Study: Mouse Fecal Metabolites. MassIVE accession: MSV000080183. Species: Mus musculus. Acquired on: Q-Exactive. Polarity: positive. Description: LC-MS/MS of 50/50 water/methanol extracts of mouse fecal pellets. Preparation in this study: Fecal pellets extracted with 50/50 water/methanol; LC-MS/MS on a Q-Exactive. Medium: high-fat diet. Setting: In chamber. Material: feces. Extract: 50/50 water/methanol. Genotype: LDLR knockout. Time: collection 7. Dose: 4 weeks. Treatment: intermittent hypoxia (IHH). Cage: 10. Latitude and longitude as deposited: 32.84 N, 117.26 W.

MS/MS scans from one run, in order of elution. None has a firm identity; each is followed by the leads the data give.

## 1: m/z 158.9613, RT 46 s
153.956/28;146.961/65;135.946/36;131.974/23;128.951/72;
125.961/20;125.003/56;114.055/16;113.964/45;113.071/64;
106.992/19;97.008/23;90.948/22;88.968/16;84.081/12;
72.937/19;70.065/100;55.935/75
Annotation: Probably not a sample metabolite as such: iron adduct ion, FeC3H5NO3+. This scan alone may not settle the call. Estimated probability 0.95.

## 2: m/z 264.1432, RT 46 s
248.055/9;246.133/35 C11H20NO5+ (loss of H2O);230.045/7;228.123/29 C11H18NO4+ (loss of 2 H2O);218.138/12 C10H20NO4+ (loss of CH2O2);
202.050/8;200.128/43 C10H18NO3+ (loss of CH2O2 + H2O);182.121/10;144.048/26;131.058/8;
122.071/100;110.071/7;88.039/6 C3H6NO2+ (loss of C8H16O4);86.096/34 C5H12N+ (loss of C6H10O6);84.081/9 C5H10N+ (loss of C6H12O6);
84.044/6 C4H6NO+ (loss of C7H16O5);72.081/12 C4H10N+ (loss of C7H12O6);70.065/14 C4H8N+ (loss of C7H14O6)
Annotation: Ion formula probably C11H22NO6+. Estimated probability 0.89.

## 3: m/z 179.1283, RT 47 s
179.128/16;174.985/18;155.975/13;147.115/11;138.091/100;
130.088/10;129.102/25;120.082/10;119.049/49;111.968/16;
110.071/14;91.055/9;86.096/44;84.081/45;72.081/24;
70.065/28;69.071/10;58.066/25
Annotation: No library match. Candidate ion formulas, none certain: C9H15N4+ (score 0.32, explains 68%). Fragments with one fitting formula: 86.096 C5H12N+, 84.081 C5H10N+, 72.081 C4H10N+, 70.065 C4H8N+, 58.066 C3H8N+. Commonly read as 86.096 (leucine or isoleucine immonium), 84.081 (lysine or pipecolate immonium), 70.065 (proline immonium), though other structures fit.

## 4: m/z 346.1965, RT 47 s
247.129/7 C10H19N2O5+ (loss of C5H9NO);217.082/4 C8H13N2O5+ (loss of C7H15NO);216.098/12 C8H14N3O4+ (loss of C7H14O2);213.160/25 C11H21N2O2+ (loss of C4H7NO4);201.124/7 C9H17N2O3+ (loss of C6H11NO3);
187.145/5 C9H19N2O2+ (loss of C6H9NO4);186.169/8;186.112/5 C9H16NO3+ (loss of C6H12N2O3);185.165/61 C10H21N2O+ (loss of C5H7NO5);173.129/6 C8H17N2O2+ (loss of C7H11NO4);
132.102/7 C6H14NO2+;105.066/9 C3H9N2O2+;87.100/5;86.096/100 C5H12N+;74.060/11 C3H8NO+;
72.081/64 C4H10N+;70.065/10 C4H8N+;60.045/11 C2H6NO+
Annotation: Ion C15H28N3O6+, likely [M+H]+ of C15H27N3O6; structure open. Class: Polypeptides. Estimated probability 0.99.
Possible structures for C15H27N3O6 [M+H]+ (probability): 0.11 Val-Leu-Asp, CC(C)CC(NC(=O)C(N)C(C)C)C(=O)NC(CC(=O)O)C(=O)O; 0.05 Val-Ile-Asp, CCC(C)C(NC(=O)C(N)C(C)C)C(=O)NC(CC(=O)O)C(=O)O; 0.03 Leu-Val-Asp, CC(C)CC(N)C(=O)NC(C(=O)NC(CC(=O)O)C(=O)O)C(C)C; 0.81 none of these

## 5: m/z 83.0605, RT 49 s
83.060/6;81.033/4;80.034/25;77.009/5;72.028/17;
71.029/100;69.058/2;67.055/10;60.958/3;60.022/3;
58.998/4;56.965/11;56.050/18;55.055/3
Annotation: Composition C4H7N2+; not identified further. Possibly formed in the source. Some main peaks are unassigned, so the spectrum may be mixed.

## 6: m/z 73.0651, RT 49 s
73.065/29 C4H9O+ (precursor);71.029/6;68.527/3;59.522/9;58.042/3;
57.058/8;57.034/4 C3H5O+ (loss of CH4);56.058/7;56.050/14;55.055/100 C4H7+ (loss of H2O)
Annotation: Ion C4H9O+, likely [M+H]+ of C4H8O; structure open. Class: Organooxygen compounds. Estimated probability 0.99.
Possible structures for C4H8O [M+H]+ (probability): 0.39 2-methylpropanal, CC(C)C=O; 0.11 Butanone, CCC(C)=O; 0.50 none of these

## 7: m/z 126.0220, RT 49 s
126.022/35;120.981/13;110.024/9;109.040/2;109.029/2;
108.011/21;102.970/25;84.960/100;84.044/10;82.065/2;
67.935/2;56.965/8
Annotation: Composition C2H8NO3S+; not identified further. Some main peaks are unassigned, so the spectrum may be mixed.

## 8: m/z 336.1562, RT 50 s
281.149/27;205.097/15 C11H13N2O2+ (loss of C3H10NNaO3);205.068/14;188.038/18;177.102/74 C10H13N2O+ (loss of C4H10NNaO4);
172.075/15;155.084/28;155.045/16 C6H7N2O3+ (loss of C8H16NNaO2);129.102/16 C6H13N2O+;127.087/45 C6H11N2O+;
124.040/50 C6H6NO2+;120.081/100 C8H10N+;102.056/14 C4H8NO2+;86.096/57 C5H12N+;84.082/16 C5H10N+;
84.044/14 C4H6NO+;72.082/30 C4H10N+;70.065/95 C4H8N+
Annotation: Ion formula probably C14H23N3NaO5+. This ion alone may not settle the call. Estimated probability 0.60.

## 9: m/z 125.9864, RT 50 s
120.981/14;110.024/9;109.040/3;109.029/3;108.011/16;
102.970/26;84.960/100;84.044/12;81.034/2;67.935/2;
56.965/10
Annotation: Probably not a sample metabolite as such: calcium adduct ion, CaC3H4NO2+. Estimated probability 0.65.

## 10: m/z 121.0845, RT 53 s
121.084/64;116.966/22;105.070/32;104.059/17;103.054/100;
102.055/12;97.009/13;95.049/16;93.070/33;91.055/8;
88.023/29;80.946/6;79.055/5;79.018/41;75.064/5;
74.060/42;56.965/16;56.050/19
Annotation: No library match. No confident formula. Fragments with one fitting formula: 74.060 C3H8NO+.

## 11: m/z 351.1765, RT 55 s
267.134/23 C13H19N2O4+ (loss of CH8O4);231.134/18 C10H19N2O4+ (loss of C4H8O4);191.118/25 C11H15N2O+ (loss of C3H12O7);189.124/14 C8H17N2O3+ (loss of C6H10O5);185.131/7;
177.102/23 C10H13N2O+ (loss of C4H14O7);148.061/17 C5H10NO4+;143.118/12 C7H15N2O+;136.076/18 C8H10NO+;132.102/21 C6H14NO2+;
130.050/8 C5H8NO3+;129.102/8 C6H13N2O+;120.081/100 C8H10N+;86.096/42 C5H12N+;84.081/8 C5H10N+;
84.044/8 C4H6NO+;72.081/16 C4H10N+;70.065/22 C4H8N+
Annotation: Ion C14H27N2O8+, likely [M+H]+ of C14H26N2O8; structure open. Estimated probability 0.72.

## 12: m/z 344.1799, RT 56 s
344.182/10 C15H26N3O6+ (precursor);231.097/62 C9H15N2O5+ (loss of C6H11NO);229.118/9 C10H17N2O4+ (loss of C5H9NO2);201.124/27 C9H17N2O3+ (loss of C6H9NO3);190.062/12;
185.165/21 C10H21N2O+ (loss of C5H5NO5);183.113/33 C9H15N2O2+ (loss of C6H11NO4);182.130/10 C9H16N3O+ (loss of C6H10O5);136.076/10 C8H10NO+;129.102/10 C6H13N2O+;
118.086/35 C5H12NO2+;116.071/71 C5H10NO2+;112.050/30 C4H6N3O+;86.096/88 C5H12N+;84.081/9 C5H10N+;
84.044/11 C4H6NO+;72.081/73 C4H10N+;70.065/100 C4H8N+
Annotation: Tentatively Leu-Asp-Pro, CC(C)CC(N)C(=O)NC(CC(=O)O)C(=O)N1CCCC1C(=O)O or a related isomer (C15H25N3O6, [M+H]+). Estimated probability 0.52.
Possible structures for C15H25N3O6 [M+H]+ (probability): 0.18 Leu-Asp-Pro, CC(C)CC(N)C(=O)NC(CC(=O)O)C(=O)N1CCCC1C(=O)O; 0.08 Ile-Asp-Pro, CCC(C)C(N)C(=O)NC(CC(=O)O)C(=O)N1CCCC1C(=O)O; 0.74 none of these

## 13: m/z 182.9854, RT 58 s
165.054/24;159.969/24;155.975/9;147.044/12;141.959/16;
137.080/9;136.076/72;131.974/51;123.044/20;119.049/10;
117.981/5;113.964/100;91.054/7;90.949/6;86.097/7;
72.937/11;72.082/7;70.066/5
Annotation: Probably not a sample metabolite as such: iron adduct ion, FeC5H7N2O2+. Estimated probability 0.77.

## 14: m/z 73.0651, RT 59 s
73.065/24 C4H9O+ (precursor);71.029/4;60.958/2;59.521/7;58.042/3;
57.058/11;57.034/8 C3H5O+ (loss of CH4);56.058/7;56.050/24;55.055/100 C4H7+ (loss of H2O);
53.039/3
Annotation: Composition C4H9O+; not identified further. Class: Organooxygen compounds. Possibly formed in the source. Estimated probability 0.99.

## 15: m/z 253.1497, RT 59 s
213.923/12;207.113/20;167.092/10;166.086/88 C9H12NO2+ (loss of C2H10NNaO);147.115/9;
137.046/13;130.086/12 C6H12NO2+ (loss of C5H10NNaO);129.104/11;121.086/10;120.081/100 C8H10N+ (loss of C3H12NNaO3);
110.071/15;86.096/19 C5H12N+ (loss of C6H10NNaO3);84.081/25 C5H10N+ (loss of C6H12NNaO3);84.045/10 C4H6NO+ (loss of C7H16NNaO2);72.081/14 C4H10N+ (loss of C7H12NNaO3);
70.065/21 C4H8N+ (loss of C7H14NNaO3);60.045/59 C2H6NO+ (loss of C9H16NNaO2);56.050/13 C3H6N+ (loss of C8H16NNaO3)
Annotation: Ion formula probably C11H22N2NaO3+. This scan alone may not settle the call. Estimated probability 0.64.

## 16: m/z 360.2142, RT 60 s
343.198/5;325.177/6 C16H25N2O5+ (loss of H2O + NH3);307.170/5;233.149/8 C10H21N2O4+ (loss of C6H9NO2);230.113/9 C9H16N3O4+ (loss of C7H14O2);
215.139/8 C10H19N2O3+ (loss of C6H11NO3);213.160/8 C11H21N2O2+ (loss of C5H9NO4);200.131/6;199.181/13 C11H23N2O+ (loss of C5H7NO5);185.165/17 C10H21N2O+ (loss of C6H9NO5);
140.070/6 C7H10NO2+;132.102/14 C6H14NO2+;119.082/8 C4H11N2O2+;86.096/100 C5H12N+;84.044/7 C4H6NO+;
74.060/23 C3H8NO+;72.081/23 C4H10N+;70.065/7 C4H8N+
Annotation: Tentatively Leu-Asp-Ile, CCC(C)C(NC(=O)C(CC(=O)O)NC(=O)C(N)CC(C)C)C(=O)O or a related isomer (C16H29N3O6, [M+H]+). Estimated probability 0.51.

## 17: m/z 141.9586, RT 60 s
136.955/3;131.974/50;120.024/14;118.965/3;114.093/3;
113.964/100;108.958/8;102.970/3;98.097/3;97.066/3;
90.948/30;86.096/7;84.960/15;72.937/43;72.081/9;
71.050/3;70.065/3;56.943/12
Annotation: Reads as inorganic or metal-containing ion. Estimated probability 0.80.

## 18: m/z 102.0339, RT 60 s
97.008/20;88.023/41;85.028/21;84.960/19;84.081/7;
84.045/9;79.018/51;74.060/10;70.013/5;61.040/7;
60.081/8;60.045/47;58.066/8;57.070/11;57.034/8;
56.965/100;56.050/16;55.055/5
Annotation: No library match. No confident formula.

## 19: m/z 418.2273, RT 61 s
219.134/24 C9H19N2O4+ (loss of C8H13N3O3);215.140/14 C10H19N2O3+;201.127/21 C14H17O+;201.090/17 C13H13O2+;187.145/24 C9H19N2O2+;
187.072/13 C7H11N2O4+;173.128/26 C8H17N2O2+;173.093/17 C7H13N2O3+;159.076/12 C6H11N2O3+;143.120/16;
132.104/19;110.073/14;102.055/21 C4H8NO2+;86.096/100 C5H12N+;84.045/17 C4H6NO+;
74.060/17 C3H8NO+;72.081/65 C4H10N+;70.065/26 C4H8N+
Annotation: Ion C17H32N5O7+, likely [M+H]+ of C17H31N5O7; structure open. Class: Polypeptides. This scan alone may not settle the call. Estimated probability 0.90.

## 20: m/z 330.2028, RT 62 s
330.202/8 C15H28N3O5+ (precursor);217.118/55 C9H17N2O4+ (loss of C6H11NO);213.160/10 C11H21N2O2+ (loss of C4H7NO3);211.144/10 C11H19N2O2+ (loss of C4H9NO3);201.087/10 C8H13N2O4+ (loss of C7H15NO);
200.106/9 C13H14NO+ (loss of C2H14N2O4);199.184/11;187.108/16 C8H15N2O3+ (loss of C7H13NO2);185.165/24 C10H21N2O+ (loss of C5H7NO4);183.149/10 C10H19N2O+ (loss of C5H9NO4);
173.092/10 C7H13N2O3+ (loss of C8H15NO2);155.082/9 C7H11N2O2+ (loss of C8H17NO3);132.102/15 C6H14NO2+ (loss of C9H14N2O3);116.071/16 C5H10NO2+;88.022/9;
86.096/100 C5H12N+;72.081/40 C4H10N+;70.065/60 C4H8N+
Annotation: Ion C15H28N3O5+, likely [M+H]+ of C15H27N3O5; structure open. Estimated probability 0.83.

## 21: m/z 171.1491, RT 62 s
171.149/100 C9H19N2O+ (precursor);150.014/20;148.977/48;137.062/13;130.967/22;
125.963/14;125.060/9;122.019/13;109.065/11;107.951/11;
97.065/10 C6H9O+ (loss of C3H10N2);89.071/87 C3H9N2O+ (loss of C6H10);86.097/18 C5H12N+ (loss of C4H7NO);84.081/10 C5H10N+ (loss of C4H9NO);83.086/14 C6H11+ (loss of C3H8N2O);
81.070/9 C6H9+ (loss of C3H10N2O);72.081/28 C4H10N+ (loss of C5H9NO);72.045/51 C3H6NO+ (loss of C6H13N)
Annotation: [M+H]+ of C9H18N2O; best candidate, uncertain: 3-Cyclohexyl-1,1-dimethylurea, CN(C)C(=O)NC1CCCCC1. Estimated probability 0.58.
Possible structures for C9H18N2O [M+H]+ (probability): 0.58 3-Cyclohexyl-1,1-dimethylurea, CN(C)C(=O)NC1CCCCC1; 0.42 none of these

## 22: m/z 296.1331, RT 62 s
296.133/19 C12H18N5O4+ (precursor);280.117/3;234.112/2;165.097/8;164.093/100 C7H10N5+ (loss of C5H8O4);
136.062/11 C5H6N5+ (loss of C7H12O4);122.072/2;120.081/3;86.096/11 C5H12N+;84.081/3;
70.065/2
Annotation: Tentatively N6,N6-Dimethyladenosine, CN(C)c1ncnc2c1ncn2C1OC(CO)C(O)C1O or a related isomer (C12H17N5O4, [M+H]+). Class: Purine nucleosides. Estimated probability 0.66.
Possible structures for C12H17N5O4 [M+H]+ (probability): 0.30 n6-ethyladenosine, CCNc1ncnc2c1ncn2C1OC(CO)C(O)C1O; 0.07 N6,N6-Dimethyladenosine, CN(C)c1ncnc2c1ncn2C1OC(CO)C(O)C1O; 0.63 none of these

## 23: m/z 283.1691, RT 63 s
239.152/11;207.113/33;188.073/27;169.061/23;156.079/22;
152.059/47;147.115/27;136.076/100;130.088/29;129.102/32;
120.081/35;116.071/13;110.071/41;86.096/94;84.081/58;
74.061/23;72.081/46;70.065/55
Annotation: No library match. No confident formula. Fragments with one fitting formula: 130.088 C6H12NO2+, 120.081 C8H10N+, 86.096 C5H12N+, 84.081 C5H10N+, 74.061 C3H8NO+, 72.081 C4H10N+, 70.065 C4H8N+. Commonly read as 120.081 (phenylalanine immonium), 86.096 (leucine or isoleucine immonium), 84.081 (lysine or pipecolate immonium), though other structures fit.

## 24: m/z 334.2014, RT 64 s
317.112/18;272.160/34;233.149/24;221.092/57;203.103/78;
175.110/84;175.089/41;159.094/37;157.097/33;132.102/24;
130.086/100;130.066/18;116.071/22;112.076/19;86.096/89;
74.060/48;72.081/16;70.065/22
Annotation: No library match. No confident formula. Fragments with one fitting formula: 130.066 C9H8N+, 116.071 C5H10NO2+, 86.096 C5H12N+, 74.060 C3H8NO+, 72.081 C4H10N+, 70.065 C4H8N+. Commonly read as 130.066 (indole methylene), 86.096 (leucine or isoleucine immonium), 70.065 (proline immonium), though other structures fit.

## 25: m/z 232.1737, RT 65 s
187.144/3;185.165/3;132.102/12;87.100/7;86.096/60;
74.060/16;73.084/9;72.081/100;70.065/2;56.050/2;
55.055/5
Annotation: Tentatively H-Ile-Val-OH, CCC(C)C(N)C(=O)NC(C(=O)O)C(C)C or a related isomer (C11H22N2O3, [M+H]+). Class: Carboxylic acids and derivatives. What was isolated is the M+1 isotope of that ion. Estimated probability 0.64.
